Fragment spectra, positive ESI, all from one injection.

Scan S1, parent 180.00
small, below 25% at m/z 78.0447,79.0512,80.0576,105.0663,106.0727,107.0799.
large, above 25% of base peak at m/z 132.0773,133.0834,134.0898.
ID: Likely inorganic or metal-containing ion. A better scan would help confirm this. RT 7.4 min.

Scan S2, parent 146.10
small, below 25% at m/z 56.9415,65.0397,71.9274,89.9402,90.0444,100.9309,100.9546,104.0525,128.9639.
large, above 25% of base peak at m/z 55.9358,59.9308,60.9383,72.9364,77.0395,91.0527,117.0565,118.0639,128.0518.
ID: Likely inorganic or metal-containing ion. A better scan would help confirm this. RT 7.4 min.

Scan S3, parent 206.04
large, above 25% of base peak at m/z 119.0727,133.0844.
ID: Likely inorganic or metal-containing ion. A better scan would help confirm this. RT 7.4 min.

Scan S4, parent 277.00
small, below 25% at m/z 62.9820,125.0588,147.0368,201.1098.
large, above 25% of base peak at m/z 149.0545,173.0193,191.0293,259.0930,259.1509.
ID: Likely inorganic or metal-containing ion. A better scan would help confirm this. RT 7.7 min.

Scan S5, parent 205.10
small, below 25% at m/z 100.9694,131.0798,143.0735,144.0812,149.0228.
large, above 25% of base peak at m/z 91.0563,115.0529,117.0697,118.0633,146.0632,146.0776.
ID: Likely inorganic or metal-containing ion. A better scan would help confirm this. RT 7.7 min.

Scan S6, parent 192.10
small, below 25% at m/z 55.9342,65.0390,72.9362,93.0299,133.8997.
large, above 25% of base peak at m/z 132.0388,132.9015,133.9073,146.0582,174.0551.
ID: Likely inorganic or metal-containing ion. A better scan would help confirm this. RT 7.8 min.

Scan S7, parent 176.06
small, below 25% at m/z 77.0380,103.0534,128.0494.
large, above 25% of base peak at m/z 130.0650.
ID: Likely inorganic or metal-containing ion. A better scan would help confirm this. RT 7.5 min.

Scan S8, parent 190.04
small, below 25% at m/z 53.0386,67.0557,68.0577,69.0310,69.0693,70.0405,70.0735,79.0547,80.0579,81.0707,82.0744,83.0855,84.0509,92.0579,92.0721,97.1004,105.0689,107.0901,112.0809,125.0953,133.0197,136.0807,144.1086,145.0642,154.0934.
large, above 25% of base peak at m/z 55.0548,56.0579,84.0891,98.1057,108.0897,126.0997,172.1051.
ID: Likely inorganic or metal-containing ion. A better scan would help confirm this. RT 7.5 min.

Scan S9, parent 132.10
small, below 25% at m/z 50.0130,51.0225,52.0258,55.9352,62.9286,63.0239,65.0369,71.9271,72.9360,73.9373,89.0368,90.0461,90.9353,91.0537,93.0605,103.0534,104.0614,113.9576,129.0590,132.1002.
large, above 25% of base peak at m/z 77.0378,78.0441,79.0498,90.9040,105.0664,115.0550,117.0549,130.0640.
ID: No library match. No confident formula. The spectrum may be mixed. RT 7.4 min.

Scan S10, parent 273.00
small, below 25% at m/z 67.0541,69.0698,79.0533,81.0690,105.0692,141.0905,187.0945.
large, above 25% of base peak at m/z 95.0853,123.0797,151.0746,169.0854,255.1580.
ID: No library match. No confident formula. Small ions: 67.0541 C5H7+. RT 7.9 min.

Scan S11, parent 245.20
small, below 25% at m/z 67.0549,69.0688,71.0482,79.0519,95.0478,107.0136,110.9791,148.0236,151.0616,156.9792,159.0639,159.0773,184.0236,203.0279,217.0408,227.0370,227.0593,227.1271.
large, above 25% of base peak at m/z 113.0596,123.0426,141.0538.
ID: Likely inorganic or metal-containing ion. A better scan would help confirm this. RT 7.6 min.

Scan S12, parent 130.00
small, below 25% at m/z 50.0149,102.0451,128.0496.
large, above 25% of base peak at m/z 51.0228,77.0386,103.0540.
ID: Likely inorganic or metal-containing ion. A better scan would help confirm this. RT 7.5 min.

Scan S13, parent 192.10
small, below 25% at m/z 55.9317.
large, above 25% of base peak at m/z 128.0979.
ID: Likely inorganic or metal-containing ion. A better scan would help confirm this. RT 7.5 min.

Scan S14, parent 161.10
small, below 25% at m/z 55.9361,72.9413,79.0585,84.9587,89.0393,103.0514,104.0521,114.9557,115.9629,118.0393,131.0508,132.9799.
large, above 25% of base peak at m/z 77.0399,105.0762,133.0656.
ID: Likely inorganic or metal-containing ion. A better scan would help confirm this. RT 7.8 min.

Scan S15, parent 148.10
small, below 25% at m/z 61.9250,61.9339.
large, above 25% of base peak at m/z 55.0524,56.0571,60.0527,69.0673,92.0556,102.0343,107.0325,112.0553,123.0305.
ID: Likely inorganic or metal-containing ion. A better scan would help confirm this. RT 7.7 min.

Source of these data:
Organism or sample type: Mus musculus
Mass spectrometer: ABI Sciex 5600 TripleTOF
Study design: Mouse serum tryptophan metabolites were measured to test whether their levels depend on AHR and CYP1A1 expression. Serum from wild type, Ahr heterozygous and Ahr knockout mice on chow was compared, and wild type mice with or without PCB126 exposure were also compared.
This injection: material: serum; genotype: Ahr knockout (Ahr-/-); treatment: none (chow diet); chromatography: Reversed phase; ACQUITY UPLC BEH C18 (100 x 2.1mm,1.7um)
Study: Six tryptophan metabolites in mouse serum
